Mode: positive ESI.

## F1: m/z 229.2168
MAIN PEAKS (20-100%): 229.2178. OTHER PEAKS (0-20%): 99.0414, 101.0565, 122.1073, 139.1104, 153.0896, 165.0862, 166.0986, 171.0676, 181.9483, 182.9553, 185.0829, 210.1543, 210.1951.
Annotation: Best ion formula, uncertain: C14H29O2+. A better scan would help confirm this. It comes off at 73 s.

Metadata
Mass spectrometer: maXis
Run type: blank
Dataset: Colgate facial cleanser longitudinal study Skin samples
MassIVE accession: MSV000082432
